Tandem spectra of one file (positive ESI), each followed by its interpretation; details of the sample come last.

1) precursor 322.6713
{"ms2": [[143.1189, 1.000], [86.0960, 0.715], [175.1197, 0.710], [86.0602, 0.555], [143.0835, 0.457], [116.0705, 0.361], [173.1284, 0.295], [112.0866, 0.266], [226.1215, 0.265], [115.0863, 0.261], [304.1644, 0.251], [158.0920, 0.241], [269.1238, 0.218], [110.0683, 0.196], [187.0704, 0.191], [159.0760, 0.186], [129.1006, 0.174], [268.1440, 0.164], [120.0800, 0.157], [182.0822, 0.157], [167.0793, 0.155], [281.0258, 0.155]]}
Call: Low-mass fragments fit 120.0800 C8H10N+, 116.0705 C5H10NO2+, 115.0863 C5H11N2O+, 112.0866 C5H10N3+, 86.0960 C5H12N+, 86.0602 C4H8NO+. Formula: undetermined. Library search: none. tR 85 s.

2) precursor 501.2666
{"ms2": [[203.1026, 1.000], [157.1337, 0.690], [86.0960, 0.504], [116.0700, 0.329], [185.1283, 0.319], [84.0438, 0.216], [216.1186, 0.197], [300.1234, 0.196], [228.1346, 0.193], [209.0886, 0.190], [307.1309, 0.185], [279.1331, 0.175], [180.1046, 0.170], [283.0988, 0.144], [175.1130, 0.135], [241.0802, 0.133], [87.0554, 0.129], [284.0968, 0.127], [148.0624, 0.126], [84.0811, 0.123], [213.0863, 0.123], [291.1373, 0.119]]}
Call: Ion formula probably C21H37N6O8+. tR 85 s.
Annotated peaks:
  307.1309 = C18H17N3O2+•
  283.0988 = C6H15N6O7+
  279.1331 = C14H19N2O4+
  228.1346 = C10H18N3O3+
  213.0863 = C9H13N2O4+
  209.0886 = C5H13N4O5+
  203.1026 = C8H15N2O4+
  185.1283 = C9H17N2O2+
  157.1337 = C8H17N2O+
  148.0624 = C6H6N5+
  116.0700 = C5H10NO2+
  87.0554 = C3H7N2O+
  86.0960 = C5H12N+
  84.0811 = C5H10N+
  84.0438 = C4H6NO+
Candidates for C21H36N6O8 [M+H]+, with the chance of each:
  0.14 CC(C)CC(NC(=O)C(C)N)C(=O)NC(CC(N)=O)C(=O)NC(CO)C(=O)N1CCCC1C(=O)O
  0.04 CC(C)CC(NC(=O)C(C)N)C(=O)NC(CCC(N)=O)C(=O)NC(CC(=O)O)C(=O)NC(C)C=O
  0.82 not listed

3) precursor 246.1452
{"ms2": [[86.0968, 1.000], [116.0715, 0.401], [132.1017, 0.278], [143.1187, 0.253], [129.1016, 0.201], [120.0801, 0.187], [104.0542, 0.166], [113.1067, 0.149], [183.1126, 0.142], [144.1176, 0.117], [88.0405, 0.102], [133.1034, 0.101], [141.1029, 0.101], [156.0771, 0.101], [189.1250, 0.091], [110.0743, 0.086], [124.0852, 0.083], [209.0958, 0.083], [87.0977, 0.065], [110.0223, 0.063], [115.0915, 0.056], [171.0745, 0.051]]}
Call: Ion C10H20N3O4+, likely [M+H]+ of C10H19N3O4; structure open. Likely class: Carboxylic acids and derivatives. tR 85 s.
Annotated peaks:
  183.1126 = C9H15N2O2+ (CH5NO2 lost)
  156.0771 = C6H10N3O2+ (C4H10O2 lost)
  143.1187 = C7H15N2O+
  141.1029 = C7H13N2O+
  132.1017 = C6H14NO2+
  129.1016 = C6H13N2O+
  120.0801 = C8H10N+
  116.0715 = C5H10NO2+
  113.1067 = C6H13N2+
  86.0968 = C5H12N+
Candidates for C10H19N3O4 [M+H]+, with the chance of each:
  0.32 Gly-Gly-Ile, CCC(C)C(NC(=O)CNC(=O)CN)C(=O)O
  0.08 Gly-Gly-Leu, CC(C)CC(NC(=O)CNC(=O)CN)C(=O)O
  0.07 Gly-Leu-Gly, CC(C)CC(NC(=O)CN)C(=O)NCC(=O)O
  0.04 Gly-Ile-Gly, CCC(C)C(NC(=O)CN)C(=O)NCC(=O)O
  0.49 not listed

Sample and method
Source: Cutibacterium acnes
Mass spectrometer: maXis
Material: bacterial culture
Extract: methanol
Strain: Propionibacterium acnes HL037PA1
Time: 72 h anaerobic incubation
Medium: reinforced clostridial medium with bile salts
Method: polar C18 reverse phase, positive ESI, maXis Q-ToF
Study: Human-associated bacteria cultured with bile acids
